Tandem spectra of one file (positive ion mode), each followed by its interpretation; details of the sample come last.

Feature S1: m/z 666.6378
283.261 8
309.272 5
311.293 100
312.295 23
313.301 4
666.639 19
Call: Ion formula probably C42H84NO4+. Estimated probability 0.64. Elutes at 31 s.
Fragment ions: 666.639 = precursor; 311.293 = C20H39O2+; 283.261 = C18H35O2+
Structure candidates for C42H84NO4 [M]+, most likely first: dimethylbis[2-(octadecanoyloxy)ethyl]azanium, CCCCCCCCCCCCCCCCCC(=O)OCC[N+](C)(C)CCOC(=O)CCCCCCCCCCCCCCCCC (0.30); none of these (0.70)

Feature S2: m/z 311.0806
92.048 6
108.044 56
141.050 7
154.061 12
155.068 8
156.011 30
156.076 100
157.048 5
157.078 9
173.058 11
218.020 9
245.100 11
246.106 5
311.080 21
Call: [M+H]+ of C12H14N4O4S, probably Sulfadimethoxine, COc1cc(NS(=O)(=O)c2ccc(N)cc2)nc(OC)n1. Class: Benzene and substituted derivatives. Estimated probability 0.78. Elutes at 310 s.
Fragment ions: 311.080 = precursor; 156.076 = C6H10N3O2+; 156.011 = C6H6NO2S+; 154.061 = C6H8N3O2+; 108.044 = C6H6NO+; 92.048 = C6H6N+
Structure candidates for C12H14N4O4S [M+H]+, most likely first: Sulfadimethoxine, COc1cc(NS(=O)(=O)c2ccc(N)cc2)nc(OC)n1 (0.78); sulphamoprine, COc1cc(OC)nc(NS(=O)(=O)c2ccc(N)cc2)n1 (0.09); Sulfadoxine, COc1ncnc(NS(=O)(=O)c2ccc(N)cc2)c1OC (0.05); none of these (0.08)

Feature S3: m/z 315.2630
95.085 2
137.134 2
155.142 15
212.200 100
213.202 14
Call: [M+H]+ of C17H34N2O3; best candidate, uncertain: 2-[3-(decanoylamino)propyl-dimethylazaniumyl]acetate, CCCCCCCCCC(=O)NCCC[N+](C)(C)CC(=O)[O-]. Estimated probability 0.54. Elutes at 346 s.
Fragment ions: 212.200 = C13H26NO+; 155.142 = C10H19O+
Structure candidates for C17H34N2O3 [M+H]+, most likely first: 2-[3-(decanoylamino)propyl-dimethylazaniumyl]acetate, CCCCCCCCCC(=O)NCCC[N+](C)(C)CC(=O)[O-] (0.54); none of these (0.46)

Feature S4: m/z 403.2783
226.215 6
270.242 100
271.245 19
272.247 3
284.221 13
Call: Ion formula probably C20H39N2O6+. Estimated probability 0.52. Elutes at 381 s.
Fragment ions: 284.221 = C16H30NO3+; 270.242 = C16H32NO2+; 226.215 = C14H28NO+
Structure candidates for C20H38N2O6 [M+H]+, most likely first: CCCCCCCCCCCC(=O)N(CCO)CCN(CC(=O)O)CC(=O)O (0.43); none of these (0.57)

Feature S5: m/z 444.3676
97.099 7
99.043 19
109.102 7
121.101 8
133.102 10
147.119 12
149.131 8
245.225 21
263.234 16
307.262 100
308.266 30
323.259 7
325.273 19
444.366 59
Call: Low-mass fragments fit 109.102 C8H13+, 97.099 C7H13+. Elutes at 420 s.

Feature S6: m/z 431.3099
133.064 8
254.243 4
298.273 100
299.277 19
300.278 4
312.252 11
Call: [M+H]+ of C22H42N2O6; a weak lead is CCCCCCCCCCCCCC(=O)N(CCO)CCN(CC(=O)O)CC(=O)O or something close to it. Class: Carboxylic acids and derivatives. Estimated probability 0.67. Elutes at 424 s.
Fragment ions: 312.252 = C18H34NO3+; 298.273 = C18H36NO2+; 133.064 = C9H9O+
Structure candidates for C22H42N2O6 [M+H]+, most likely first: CCCCCCCCCCCCCC(=O)N(CCO)CCN(CC(=O)O)CC(=O)O (0.67); none of these (0.33)

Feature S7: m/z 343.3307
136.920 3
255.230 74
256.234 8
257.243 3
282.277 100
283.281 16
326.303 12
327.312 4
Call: Ion C20H43N2O2+, likely [M+H]+ of C20H42N2O2; structure open. Estimated probability 0.96. Elutes at 458 s.
Fragment ions: 326.303 = C20H40NO2+ (NH3 lost); 282.277 = C18H36NO+ (C2H7NO lost); 255.230 = C16H31O2+ (C4H12N2 lost)
Structure candidates for C20H42N2O2 [M+H]+, most likely first: N-[2-(2-hydroxyethylamino)ethyl]hexadecanamide, CCCCCCCCCCCCCCCC(=O)NCCNCCO (0.30); CCCCCCCCCCCCCCCC(=O)N(CCN)CCO (in silico) (0.09); none of these (0.61)

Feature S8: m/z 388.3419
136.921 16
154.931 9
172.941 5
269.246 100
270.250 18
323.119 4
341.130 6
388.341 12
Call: Ion C22H46NO4+, likely [M]+ of C22H46NO4; structure open. Estimated probability 0.79. Elutes at 463 s.
Fragment ions: 388.341 = precursor; 269.246 = C17H33O2+
Structure candidates for C22H46NO4 [M]+, most likely first: CCCCCCCCCCCCCCC(=O)OCC[N+](C)(CCO)CCO (in silico) (0.16); CCCCCCCCCCCCCC(=O)OCCC[N+](C)(CCO)CCO (in silico) (0.03); none of these (0.81)

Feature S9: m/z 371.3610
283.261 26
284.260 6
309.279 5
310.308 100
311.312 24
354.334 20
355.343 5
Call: Ion C22H47N2O2+, likely [M+H]+ of C22H46N2O2; structure open. Estimated probability 0.99. Elutes at 493 s.
Fragment ions: 354.334 = C22H44NO2+ (NH3 lost); 310.308 = C20H40NO+ (C2H7NO lost); 284.260 = C17H34NO2+ (C5H13N lost); 283.261 = C18H35O2+ (C4H12N2 lost)
Structure candidates for C22H46N2O2 [M+H]+, most likely first: N-[2-(2-hydroxyethylamino)ethyl]octadecanamide, CCCCCCCCCCCCCCCCCC(=O)NCCNCCO (0.30); N-(2-aminoethyl)-N-(2-hydroxyethyl)octadecanamide, CCCCCCCCCCCCCCCCCC(=O)N(CCN)CCO (0.03); none of these (0.67)

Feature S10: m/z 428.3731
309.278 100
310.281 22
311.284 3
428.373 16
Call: [M]+ of C25H50NO4; a weak lead is CCCCCCCCC=CCCCCCCCC(=O)OCC[N+](C)(CCO)CCO or something close to it. Estimated probability 0.59. Elutes at 494 s.
Fragment ions: 428.373 = precursor; 309.278 = C20H37O2+
Structure candidates for C25H50NO4 [M]+, most likely first: CCCCCCCCC=CCCCCCCCC(=O)OCC[N+](C)(CCO)CCO (0.59); none of these (0.41)

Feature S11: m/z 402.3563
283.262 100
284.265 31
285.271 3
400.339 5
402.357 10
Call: [M]+ of C23H48NO4; probably 2-hexadecanoyloxyethyl-bis(2-hydroxyethyl)-methylazanium, CCCCCCCCCCCCCCCC(=O)OCC[N+](C)(CCO)CCO or a near isomer. Estimated probability 0.70. Elutes at 497 s.
Fragment ions: 402.357 = precursor; 283.262 = C18H35O2+
Structure candidates, most likely first: 2-hexadecanoyloxyethyl-bis(2-hydroxyethyl)-methylazanium, CCCCCCCCCCCCCCCC(=O)OCC[N+](C)(CCO)CCO as [M]+ (0.70); 2-[2-[2-(methylamino)ethoxy]ethoxy]ethyl hexadecanoate, CCCCCCCCCCCCCCCC(=O)OCCOCCOCCNC as [M+H]+ (0.03); none of these (0.27)

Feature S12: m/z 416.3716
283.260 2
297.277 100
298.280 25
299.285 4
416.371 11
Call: Ion formula probably C24H50NO4+. Estimated probability 0.75. Elutes at 500 s.
Fragment ions: 416.371 = precursor; 297.277 = C19H37O2+
Structure candidates for C24H50NO4 [M]+, most likely first: CCCCCCCCCCCCCCCCC(=O)OCC[N+](C)(CCO)CCO (in silico) (0.11); none of these (0.89)

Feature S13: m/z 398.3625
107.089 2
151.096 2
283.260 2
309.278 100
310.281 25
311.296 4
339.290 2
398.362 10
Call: Ion C24H48NO3+, likely [M]+ of C24H48NO3; structure open. Class: Fatty Acyls. Estimated probability 0.79. Elutes at 506 s.
Fragment ions: 398.362 = precursor; 311.296 = C20H39O2+ (C4H9NO lost); 309.278 = C20H37O2+ (C4H11NO lost)
Structure candidates for C24H48NO3 [M]+, most likely first: CCCCCCCCC=CCCCCCCCC(=O)OCC[N+](C)(C)CCO (0.30); none of these (0.70)

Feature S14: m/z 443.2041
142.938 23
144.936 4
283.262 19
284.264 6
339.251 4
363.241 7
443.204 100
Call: Tentative formulas, best first: C19H40O5PS2+ (score 0.16, explains 89%); C20H36KO8+ (score 0.09, explains 76%). Elutes at 506 s.

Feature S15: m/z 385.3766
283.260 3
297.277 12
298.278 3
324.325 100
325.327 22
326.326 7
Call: Ion C23H49N2O2+, likely [M+H]+ of C23H48N2O2; structure open. Estimated probability 0.72. Elutes at 510 s.
Fragment ions: 324.325 = C21H42NO+ (C2H7NO lost); 297.277 = C19H37O2+ (C4H12N2 lost)
Structure candidates for C23H48N2O2 [M+H]+, most likely first: N,N-dimethyl-3-(octadecanoylamino)propan-1-amine oxide, CCCCCCCCCCCCCCCCCC(=O)NCCC[N+](C)(C)[O-] (0.49); none of these (0.51)

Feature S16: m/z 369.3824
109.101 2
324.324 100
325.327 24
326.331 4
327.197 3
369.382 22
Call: [M+H]+ of C23H48N2O; probably Stearamidopropyl dimethylamine, CCCCCCCCCCCCCCCCCC(=O)NCCCN(C)C or a near isomer. Class: Fatty Acyls. Estimated probability 0.80. Elutes at 510 s.
Fragment ions: 369.382 = precursor; 324.324 = C21H42NO+ (C2H7N lost)
Structure candidates for C23H48N2O [M+H]+, most likely first: Stearamidopropyl dimethylamine, CCCCCCCCCCCCCCCCCC(=O)NCCCN(C)C (0.80); none of these (0.20)

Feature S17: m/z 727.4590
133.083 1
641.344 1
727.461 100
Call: [M+Na]+ of C37H68O12; best candidate, uncertain: CCCCCCCCCc1ccc(OCCOCCOCCOCCOCCOCCOCCOCCOCCOCCOCCO)cc1. Another ion of the same compound would help confirm this. Estimated probability 0.63. Elutes at 516 s.
Fragment ions: 727.461 = precursor; 641.344 = C31H54NaO12+ (C6H14 lost)

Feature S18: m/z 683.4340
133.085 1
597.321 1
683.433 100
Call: Ion C35H64NaO11+, likely [M+Na]+ of C35H64O11; structure open. Another ion of the same compound would help confirm this. Estimated probability 0.71. Elutes at 517 s.
Fragment ions: 683.433 = precursor; 597.321 = C29H50NaO11+ (C6H14 lost); 133.085 = C6H13O3+

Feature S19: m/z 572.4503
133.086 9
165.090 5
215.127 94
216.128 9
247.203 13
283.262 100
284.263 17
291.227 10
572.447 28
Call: Ion formula probably C32H62NO7+. Estimated probability 0.67. Elutes at 519 s.
Fragment ions: 572.447 = precursor; 283.262 = C18H35O2+; 247.203 = C17H27O+; 215.127 = C11H19O4+; 165.090 = C10H13O2+
Structure candidates for C32H62NO7 [M]+, most likely first: CCCCCCCCCCCCCCCC(=O)OCC[N+](C)(CCO)CCOC(=O)CCCCCCCC(=O)O (in silico) (0.14); none of these (0.86)

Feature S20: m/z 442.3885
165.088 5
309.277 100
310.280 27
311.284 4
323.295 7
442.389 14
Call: Ion formula probably C26H52NO4+. This scan alone may not settle the call. Estimated probability 0.86. Elutes at 520 s.
Fragment ions: 442.389 = precursor; 323.295 = C21H39O2+; 309.277 = C20H37O2+

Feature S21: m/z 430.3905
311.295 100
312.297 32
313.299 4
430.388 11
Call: [M]+ of C25H52NO4; a weak lead is bis(2-hydroxyethyl)-methyl-(2-octadecanoyloxyethyl)azanium, CCCCCCCCCCCCCCCCCC(=O)OCC[N+](C)(CCO)CCO or something close to it. Estimated probability 0.62. Elutes at 522 s.
Fragment ions: 430.388 = precursor; 311.295 = C20H39O2+
Structure candidates, most likely first: bis(2-hydroxyethyl)-methyl-(2-octadecanoyloxyethyl)azanium, CCCCCCCCCCCCCCCCCC(=O)OCC[N+](C)(CCO)CCO as [M]+ (0.62); 2-(2-prop-2-enoxyethoxy)ethyl octadecanoate, C=CCOCCOCCOC(=O)CCCCCCCCCCCCCCCCC as [M+NH4]+ (0.04); 2-[2-[2-(methylamino)ethoxy]ethoxy]ethyl octadecanoate, CCCCCCCCCCCCCCCCCC(=O)OCCOCCOCCNC as [M+H]+ (0.03); none of these (0.31)

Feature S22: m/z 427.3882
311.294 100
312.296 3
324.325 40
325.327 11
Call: [M+H]+ of C25H50N2O3; a weak lead is carboxymethyl-dimethyl-[3-(octadecanoylamino)propyl]azanium, CCCCCCCCCCCCCCCCCC(=O)NCCC[N+](C)(C)CC(=O)[O-] or something close to it. Estimated probability 0.53. Elutes at 524 s.
Fragment ions: 324.325 = C21H42NO+; 311.294 = C20H39O2+
Structure candidates for C25H50N2O3 [M+H]+, most likely first: carboxymethyl-dimethyl-[3-(octadecanoylamino)propyl]azanium, CCCCCCCCCCCCCCCCCC(=O)NCCC[N+](C)(C)CC(=O)[O-] (0.53); none of these (0.47)

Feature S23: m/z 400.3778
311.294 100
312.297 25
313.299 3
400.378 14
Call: [M]+ of C24H50NO3; a weak lead is 2-hydroxyethyl-dimethyl-(2-octadecanoyloxyethyl)azanium, CCCCCCCCCCCCCCCCCC(=O)OCC[N+](C)(C)CCO or something close to it. Estimated probability 0.59. Elutes at 535 s.
Fragment ions: 400.378 = precursor; 311.294 = C20H39O2+ (C4H11NO lost)
Structure candidates for C24H50NO3 [M]+, most likely first: 2-hydroxyethyl-dimethyl-(2-octadecanoyloxyethyl)azanium, CCCCCCCCCCCCCCCCCC(=O)OCC[N+](C)(C)CCO (0.59); none of these (0.41)

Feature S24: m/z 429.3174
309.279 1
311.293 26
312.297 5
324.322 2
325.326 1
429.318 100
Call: [M+Na]+ of C22H46O6; probably Laureth-5, CCCCCCCCCCCCOCCOCCOCCOCCOCCO or a near isomer. Another ion of the same compound would help confirm this. Estimated probability 0.70. Elutes at 538 s.
Fragment ions: 429.318 = precursor; 311.293 = C20H39O2+

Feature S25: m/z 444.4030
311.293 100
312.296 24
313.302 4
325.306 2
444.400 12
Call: Ion formula probably C26H54NO4+. Estimated probability 0.68. Elutes at 550 s.
Fragment ions: 444.400 = precursor; 311.293 = C20H39O2+
Structure candidates for C26H54NO4 [M]+, most likely first: CCCCCCCCCCCCCCCCCC(=O)OCC[N+](C)(C)CCOCCO (in silico) (0.11); none of these (0.89)

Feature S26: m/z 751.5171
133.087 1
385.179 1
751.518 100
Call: The ion is C37H76NaO13+. Another ion of the same compound would help confirm this. Elutes at 554 s.

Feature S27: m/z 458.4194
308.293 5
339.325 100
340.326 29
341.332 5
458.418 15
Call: Tentative formulas, best first: C27H56NO4+ (score 0.40, explains 58%). Elutes at 563 s.

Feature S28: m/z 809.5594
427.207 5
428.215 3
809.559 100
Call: Ion C40H82NaO14+, likely [M+Na]+ of C40H82O14; structure open. Another ion of the same compound would help confirm this. Estimated probability 0.83. Elutes at 578 s.

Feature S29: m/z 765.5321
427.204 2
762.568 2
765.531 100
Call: The ion is C38H78NaO13+. Another ion of the same compound would help confirm this. Elutes at 581 s.

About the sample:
Study organism: Homo sapiens
Mass spectrometer: maXis
Preparation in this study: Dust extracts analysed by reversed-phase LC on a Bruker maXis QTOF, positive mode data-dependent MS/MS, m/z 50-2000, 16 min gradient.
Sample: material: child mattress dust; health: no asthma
Dataset: Mattress Dust
Tags: asthma
